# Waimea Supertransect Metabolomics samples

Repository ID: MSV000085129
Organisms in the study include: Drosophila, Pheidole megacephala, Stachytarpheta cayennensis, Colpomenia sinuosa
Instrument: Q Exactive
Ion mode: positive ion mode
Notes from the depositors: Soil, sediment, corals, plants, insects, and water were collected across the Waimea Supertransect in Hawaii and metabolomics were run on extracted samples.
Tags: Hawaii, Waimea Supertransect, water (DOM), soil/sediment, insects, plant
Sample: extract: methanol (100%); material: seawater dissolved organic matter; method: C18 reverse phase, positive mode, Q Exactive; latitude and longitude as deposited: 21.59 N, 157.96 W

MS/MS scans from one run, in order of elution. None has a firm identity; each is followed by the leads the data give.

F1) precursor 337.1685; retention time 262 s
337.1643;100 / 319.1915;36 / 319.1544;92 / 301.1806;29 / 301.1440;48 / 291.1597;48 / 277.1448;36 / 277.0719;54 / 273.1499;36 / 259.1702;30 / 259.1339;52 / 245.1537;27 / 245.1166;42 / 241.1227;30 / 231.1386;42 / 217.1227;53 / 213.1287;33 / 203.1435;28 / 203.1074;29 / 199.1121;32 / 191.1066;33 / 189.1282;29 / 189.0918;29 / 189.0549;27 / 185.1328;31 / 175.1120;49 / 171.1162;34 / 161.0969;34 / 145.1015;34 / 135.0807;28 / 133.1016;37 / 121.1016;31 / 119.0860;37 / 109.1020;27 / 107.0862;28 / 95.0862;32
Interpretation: By mass alone: 145.1015 C11H13+, 133.1016 C10H13+, 121.1016 C9H13+, 119.0860 C9H11+, 109.1020 C8H13+, 107.0862 C8H11+, 95.0862 C7H11+.

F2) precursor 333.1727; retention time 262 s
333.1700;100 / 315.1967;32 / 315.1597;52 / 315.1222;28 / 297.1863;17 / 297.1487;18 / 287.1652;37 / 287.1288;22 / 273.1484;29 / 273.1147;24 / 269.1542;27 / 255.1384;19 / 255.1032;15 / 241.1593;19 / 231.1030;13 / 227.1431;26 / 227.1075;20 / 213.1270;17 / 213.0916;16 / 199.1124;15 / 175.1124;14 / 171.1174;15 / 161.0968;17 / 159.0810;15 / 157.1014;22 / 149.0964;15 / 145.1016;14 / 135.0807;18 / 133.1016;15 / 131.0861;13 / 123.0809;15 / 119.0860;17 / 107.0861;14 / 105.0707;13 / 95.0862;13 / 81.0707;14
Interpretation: By mass alone: 171.1174 C13H15+, 157.1014 C12H13+, 145.1016 C11H13+, 133.1016 C10H13+, 131.0861 C10H11+, 119.0860 C9H11+, 107.0861 C8H11+, 105.0707 C8H9+, 95.0862 C7H11+, 81.0707 C6H9+.

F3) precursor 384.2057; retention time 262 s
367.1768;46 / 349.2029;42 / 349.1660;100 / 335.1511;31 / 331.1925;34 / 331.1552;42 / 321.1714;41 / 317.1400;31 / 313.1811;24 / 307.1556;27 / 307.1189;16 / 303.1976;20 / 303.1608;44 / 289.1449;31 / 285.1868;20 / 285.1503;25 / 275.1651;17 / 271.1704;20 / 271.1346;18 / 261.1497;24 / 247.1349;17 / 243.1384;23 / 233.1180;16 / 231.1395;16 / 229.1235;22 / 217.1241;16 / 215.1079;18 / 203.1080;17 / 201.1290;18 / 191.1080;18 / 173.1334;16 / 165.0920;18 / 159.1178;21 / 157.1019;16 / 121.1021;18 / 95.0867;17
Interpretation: Reads as metal adduct ion. A better scan would help confirm this. Confidence 0.61.

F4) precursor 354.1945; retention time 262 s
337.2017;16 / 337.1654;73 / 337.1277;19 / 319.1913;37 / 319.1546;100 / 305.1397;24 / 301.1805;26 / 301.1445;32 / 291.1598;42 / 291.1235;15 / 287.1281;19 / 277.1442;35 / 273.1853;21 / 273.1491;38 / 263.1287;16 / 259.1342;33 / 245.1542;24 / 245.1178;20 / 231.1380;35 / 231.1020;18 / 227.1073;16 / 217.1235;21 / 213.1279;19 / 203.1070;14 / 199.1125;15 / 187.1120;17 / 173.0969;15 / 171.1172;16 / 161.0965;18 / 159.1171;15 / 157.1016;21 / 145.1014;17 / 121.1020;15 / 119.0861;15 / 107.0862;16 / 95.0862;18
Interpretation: By mass alone: 171.1172 C13H15+, 159.1171 C12H15+, 157.1016 C12H13+, 145.1014 C11H13+, 121.1020 C9H13+, 119.0861 C9H11+, 107.0862 C8H11+, 95.0862 C7H11+.

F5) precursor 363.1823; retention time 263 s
363.1800;100 = precursor / 345.1704;54 = C20H25O5+ (loss of H2O) / 345.1329;23 / 327.1601;28 = C20H23O4+ (loss of 2 H2O) / 317.1753;35 = C19H25O4+ (loss of CH2O2) / 313.1447;16 = C19H21O4+ (loss of CH6O2) / 303.1601;21 = C18H23O4+ (loss of C2H4O2) / 299.1649;41 = C19H23O3+ (loss of CH2O2 + H2O) / 285.1495;32 = C18H21O3+ (loss of C2H6O3) / 285.1138;18 = C17H17O4+ (loss of C3H10O2) / 271.1699;22 = C18H23O2+ (loss of C2H4O4) / 271.1336;17 = C17H19O3+ (loss of C3H8O3) / 257.1540;24 = C17H21O2+ (loss of C3H6O4) / 243.1388;21 = C16H19O2+ (loss of C4H8O4) / 243.1022;17 = C15H15O3+ (loss of C5H12O3) / 239.1438;18 = C17H19O+ (loss of C3H8O5) / 229.1224;17 = C15H17O2+ (loss of C5H10O4) / 201.1283;16 = C14H17O+ (loss of C6H10O5) / 187.1124;16 = C13H15O+ (loss of C7H12O5) / 183.1179;17 = C14H15+ (loss of C6H12O6) / 177.0917;17 = C11H13O2+ (loss of C9H14O4) / 175.1121;17 = C12H15O+ (loss of C8H12O5) / 173.0965;22 = C12H13O+ (loss of C8H14O5) / 161.0964;16 = C11H13O+ / 159.1172;19 = C12H15+ / 149.0967;18 = C10H13O+ / 147.0809;18 = C10H11O+ / 145.1015;20 = C11H13+ / 137.0601;18 = C8H9O2+ / 135.0810;19 = C9H11O+ / 133.1017;20 = C10H13+ / 123.0810;21 = C8H11O+ / 119.0860;18 = C9H11+ / 109.0655;19 = C7H9O+ / 107.0860;20 = C8H11+ / 95.0861;21 = C7H11+
Interpretation: Ion C20H27O6+, likely [M+H]+ of C20H26O6; structure open. Confidence 0.70.

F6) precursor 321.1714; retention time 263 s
321.1707;100 = precursor / 303.1610;54 = C18H23O4+ (loss of H2O) / 303.1240;23 / 285.1499;19 = C18H21O3+ (loss of 2 H2O) / 275.1660;35 = C17H23O3+ (loss of CH2O2) / 275.1300;18 = C16H19O4+ (loss of C2H6O) / 261.1483;25 = C16H21O3+ (loss of C2H4O2) / 261.1137;15 = C15H17O4+ (loss of C3H8O) / 257.1552;35 = C17H21O2+ (loss of CH2O2 + H2O) / 257.1188;17 = C16H17O3+ (loss of C2H8O2) / 247.1344;17 = C15H19O3+ (loss of C3H6O2) / 243.1384;24 = C16H19O2+ (loss of C2H6O3) / 243.1022;25 = C15H15O3+ (loss of C3H10O2) / 233.1184;15 = C14H17O3+ (loss of C4H8O2) / 229.1602;16 = C16H21O+ (loss of C2H4O4) / 229.1228;26 = C15H17O2+ (loss of C3H8O3) / 217.1237;15 = C14H17O2+ (loss of C4H8O3) / 215.1430;18 = C15H19O+ (loss of C3H6O4) / 215.1067;20 = C14H15O2+ (loss of C4H10O3) / 201.1270;24 / 201.0912;19 = C13H13O2+ (loss of C5H12O3) / 187.1126;20 = C13H15O+ (loss of C5H10O4) / 177.0920;15 = C11H13O2+ (loss of C7H12O3) / 175.1127;16 = C12H15O+ (loss of C6H10O4) / 173.0959;21 = C12H13O+ (loss of C6H12O4) / 171.1178;17 = C13H15+ (loss of C5H10O5) / 163.0761;15 = C10H11O2+ (loss of C8H14O3) / 159.1176;17 = C12H15+ (loss of C6H10O5) / 159.0813;15 = C11H11O+ (loss of C7H14O4) / 145.1016;22 = C11H13+ (loss of C7H12O5) / 135.0813;16 = C9H11O+ (loss of C9H14O4) / 121.1021;15 = C9H13+ / 119.0864;17 = C9H11+ / 107.0865;16 = C8H11+ / 105.0709;16 = C8H9+ / 95.0860;18 = C7H11+
Interpretation: Ion C18H25O5+, likely [M+H]+ of C18H24O5; structure open. Confidence 0.86.

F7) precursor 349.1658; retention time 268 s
349.1645;100 = precursor / 331.1918;40 / 331.1542;35 = C19H23O5+ (loss of H2O) / 317.1389;14 = C18H21O5+ (loss of CH4O) / 313.1815;22 / 313.1441;16 = C19H21O4+ (loss of 2 H2O) / 303.1962;15 / 303.1595;24 = C18H23O4+ (loss of CH2O2) / 291.1234;35 = C16H19O5+ (loss of C3H6O) / 289.1439;21 = C17H21O4+ (loss of C2H4O2) / 285.1859;29 / 285.1495;18 = C18H21O3+ (loss of CH2O2 + H2O) / 271.1672;18 / 271.1332;28 = C17H19O3+ (loss of C2H6O3) / 257.1542;13 = C17H21O2+ (loss of C2H4O4) / 257.1183;14 = C16H17O3+ (loss of C3H8O3) / 243.1393;15 = C16H19O2+ (loss of C3H6O4) / 231.1017;41 = C14H15O3+ (loss of C5H10O3) / 229.1231;20 = C15H17O2+ (loss of C4H8O4) / 201.1280;14 = C14H17O+ (loss of C5H8O5) / 199.1126;12 = C14H15O+ (loss of C5H10O5) / 187.1120;14 = C13H15O+ (loss of C6H10O5) / 183.1177;12 = C14H15+ (loss of C5H10O6) / 175.1122;14 = C12H15O+ (loss of C7H10O5) / 173.0965;15 = C12H13O+ (loss of C7H12O5) / 169.1017;12 = C13H13+ (loss of C6H12O6) / 161.0964;15 = C11H13O+ (loss of C8H12O5) / 159.1169;13 = C12H15+ (loss of C7H10O6) / 145.1013;18 = C11H13+ / 123.0808;16 = C8H11O+ / 121.1015;13 = C9H13+ / 119.0857;18 = C9H11+ / 109.0651;15 = C7H9O+ / 107.0861;12 = C8H11+ / 105.0707;13 = C8H9+ / 93.0705;19 = C7H9+
Interpretation: Tentative composition C19H25O6+. Confidence 0.89.

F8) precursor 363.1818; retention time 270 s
363.1794;100 = precursor / 346.1588;82 / 345.2075;24 / 345.1702;46 = C20H25O5+ (loss of H2O) / 345.1329;14 / 327.1976;17 / 327.1604;22 = C20H23O4+ (loss of 2 H2O) / 317.1765;17 = C19H25O4+ (loss of CH2O2) / 303.1606;22 = C18H23O4+ (loss of C2H4O2) / 303.1235;19 = C17H19O5+ (loss of C3H8O) / 299.1647;28 = C19H23O3+ (loss of CH2O2 + H2O) / 289.1437;15 = C17H21O4+ (loss of C3H6O2) / 285.1490;22 = C18H21O3+ (loss of C2H6O3) / 267.1384;15 = C18H19O2+ (loss of C2H8O4) / 257.1544;22 = C17H21O2+ (loss of C3H6O4) / 257.1187;19 = C16H17O3+ (loss of C4H10O3) / 243.1389;17 = C16H19O2+ (loss of C4H8O4) / 243.1015;14 = C15H15O3+ (loss of C5H12O3) / 229.1224;16 = C15H17O2+ (loss of C5H10O4) / 189.0916;16 = C12H13O2+ (loss of C8H14O4) / 187.1124;18 = C13H15O+ (loss of C7H12O5) / 174.0848;18 / 173.0811;22 = C8H13O4+ (loss of C12H14O2) / 161.0962;14 = C11H13O+ / 159.1170;17 = C12H15+ / 159.0811;15 = C11H11O+ / 156.0745;20 / 155.0707;31 = C8H11O3+ / 149.0966;15 = C10H13O+ / 145.1017;18 = C11H13+ / 135.0808;18 = C9H11O+ / 133.1018;14 = C10H13+ / 123.0809;15 = C8H11O+ / 121.1016;17 = C9H13+ / 119.0861;14 = C9H11+ / 95.0861;14 = C7H11+
Interpretation: Ion C20H27O6+, likely [M+H]+ of C20H26O6; structure open. Confidence 0.83.

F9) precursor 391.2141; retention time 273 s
391.2123;22 = precursor / 373.2039;12 = C22H29O5+ (loss of H2O) / 373.1670;8 / 355.1921;10 = C22H27O4+ (loss of 2 H2O) / 355.1524;6 / 345.2089;6 = C21H29O4+ (loss of CH2O2) / 345.1700;5 = C20H25O5+ (loss of C2H6O) / 341.1388;5 / 331.1534;6 / 327.1971;7 = C21H27O3+ (loss of CH2O2 + H2O) / 313.1798;6 = C20H25O3+ (loss of C2H6O3) / 313.1441;7 = C19H21O4+ (loss of C3H10O2) / 285.1497;6 = C18H21O3+ (loss of C4H10O3) / 271.1339;5 = C17H19O3+ (loss of C5H12O3) / 253.1233;6 / 229.1229;5 = C15H17O2+ (loss of C7H14O4) / 215.1080;5 = C14H15O2+ (loss of C8H16O4) / 201.0919;5 = C13H13O2+ (loss of C9H18O4) / 199.1124;5 = C14H15O+ (loss of C8H16O5) / 173.0967;5 = C12H13O+ / 169.1016;5 = C13H13+ / 167.0341;8 = C8H7O4+ / 161.0963;6 = C11H13O+ / 157.1015;5 = C12H13+ / 149.0236;100 = C8H5O3+ / 147.0807;6 = C10H11O+ / 135.0806;6 = C9H11O+ / 133.1017;6 = C10H13+ / 121.1017;7 = C9H13+ / 119.0861;6 = C9H11+ / 109.0656;5 = C7H9O+ / 107.0860;7 = C8H11+ / 105.0706;6 = C8H9+ / 95.0863;7 = C7H11+ / 95.0499;5 = C6H7O+ / 81.0706;5 = C6H9+
Interpretation: Ion C22H31O6+, likely [M+H]+ of C22H30O6; structure open. Confidence 0.87.

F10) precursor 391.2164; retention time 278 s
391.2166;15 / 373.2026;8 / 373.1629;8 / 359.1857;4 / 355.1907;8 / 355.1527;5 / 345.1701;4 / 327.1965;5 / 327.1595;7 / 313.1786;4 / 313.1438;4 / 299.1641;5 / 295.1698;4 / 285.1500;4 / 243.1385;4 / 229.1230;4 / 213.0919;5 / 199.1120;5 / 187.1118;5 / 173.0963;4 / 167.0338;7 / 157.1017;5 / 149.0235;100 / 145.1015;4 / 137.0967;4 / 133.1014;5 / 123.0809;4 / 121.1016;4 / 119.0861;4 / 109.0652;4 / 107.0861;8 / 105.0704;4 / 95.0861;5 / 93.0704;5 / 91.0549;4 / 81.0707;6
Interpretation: Likely calcium adduct ion: CaC18H38NO3Cl+. Confidence 0.50.

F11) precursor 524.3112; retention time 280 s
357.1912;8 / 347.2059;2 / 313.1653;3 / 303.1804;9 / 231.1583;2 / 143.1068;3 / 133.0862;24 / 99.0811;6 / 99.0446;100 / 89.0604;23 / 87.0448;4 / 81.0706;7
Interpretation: By mass alone: 99.0811 C6H11O+, 99.0446 C5H7O2+, 89.0604 C4H9O2+, 81.0706 C6H9+.

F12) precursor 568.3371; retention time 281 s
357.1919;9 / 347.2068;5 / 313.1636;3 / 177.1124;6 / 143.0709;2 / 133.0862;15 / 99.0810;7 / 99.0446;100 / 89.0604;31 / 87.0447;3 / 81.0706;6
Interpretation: By mass alone: 99.0810 C6H11O+, 99.0446 C5H7O2+, 89.0604 C4H9O2+, 81.0706 C6H9+.

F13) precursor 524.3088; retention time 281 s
347.2051;4 / 313.1647;9 / 303.1819;3 / 177.1123;5 = C8H17O4+ / 143.0709;2 / 133.0862;13 = C6H13O3+ / 99.0809;6 = C6H11O+ / 99.0446;100 = C5H7O2+ / 89.0604;26 = C4H9O2+ / 87.0451;3 / 81.0706;6 = C6H9+
Interpretation: Tentative composition C24H46NO11+. Confidence 0.53.

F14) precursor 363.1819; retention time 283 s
363.1796;100 = precursor / 345.2083;28 / 345.1690;52 / 345.1331;20 / 331.1542;16 = C19H23O5+ (loss of CH4O) / 327.1967;26 / 327.1589;22 = C20H23O4+ (loss of 2 H2O) / 317.2117;16 / 317.1758;33 = C19H25O4+ (loss of CH2O2) / 317.1390;17 = C18H21O5+ (loss of C2H6O) / 303.1591;18 = C18H23O4+ (loss of C2H4O2) / 299.2012;16 / 299.1648;26 = C19H23O3+ (loss of CH2O2 + H2O) / 285.1494;25 = C18H21O3+ (loss of C2H6O3) / 271.1700;17 = C18H23O2+ (loss of C2H4O4) / 271.1331;19 = C17H19O3+ (loss of C3H8O3) / 257.1540;19 = C17H21O2+ (loss of C3H6O4) / 257.1185;15 = C16H17O3+ (loss of C4H10O3) / 243.1392;17 = C16H19O2+ (loss of C4H8O4) / 229.1226;18 = C15H17O2+ (loss of C5H10O4) / 211.1127;16 = C15H15O+ (loss of C5H12O5) / 205.1229;28 = C13H17O2+ (loss of C7H10O4) / 191.0706;17 = C11H11O3+ (loss of C9H16O3) / 187.1124;15 = C13H15O+ (loss of C7H12O5) / 175.1129;18 = C12H15O+ (loss of C8H12O5) / 173.0965;16 = C12H13O+ (loss of C8H14O5) / 173.0606;17 = C11H9O2+ (loss of C9H18O4) / 161.0963;17 = C11H13O+ / 159.1171;18 = C12H15+ / 145.1018;18 = C11H13+ / 137.0964;16 = C9H13O+ / 131.0857;21 = C10H11+ / 121.1016;20 = C9H13+ / 119.0862;21 = C9H11+ / 107.0859;22 = C8H11+ / 95.0861;21 = C7H11+
Interpretation: Tentative composition C20H27O6+. Confidence 0.59.

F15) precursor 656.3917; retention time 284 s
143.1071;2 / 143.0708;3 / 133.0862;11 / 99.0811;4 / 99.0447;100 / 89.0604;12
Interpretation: Formula candidates: C34H59NO9P+ 0.47. By mass alone: 99.0447 C5H7O2+, 89.0604 C4H9O2+.

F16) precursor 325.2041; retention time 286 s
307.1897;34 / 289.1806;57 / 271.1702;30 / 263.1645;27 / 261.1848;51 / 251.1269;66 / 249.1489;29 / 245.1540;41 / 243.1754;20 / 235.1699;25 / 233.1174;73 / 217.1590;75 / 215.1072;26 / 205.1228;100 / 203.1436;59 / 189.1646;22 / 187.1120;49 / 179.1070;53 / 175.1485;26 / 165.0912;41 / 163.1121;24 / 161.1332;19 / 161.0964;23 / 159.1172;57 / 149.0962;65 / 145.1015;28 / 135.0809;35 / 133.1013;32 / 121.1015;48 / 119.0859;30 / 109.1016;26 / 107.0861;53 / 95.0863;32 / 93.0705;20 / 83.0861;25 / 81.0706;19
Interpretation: By mass alone: 161.1332 C12H17+, 159.1172 C12H15+, 145.1015 C11H13+, 133.1013 C10H13+, 121.1015 C9H13+, 119.0859 C9H11+, 109.1016 C8H13+, 107.0861 C8H11+, 95.0863 C7H11+, 93.0705 C7H9+, 83.0861 C6H11+, 81.0706 C6H9+.
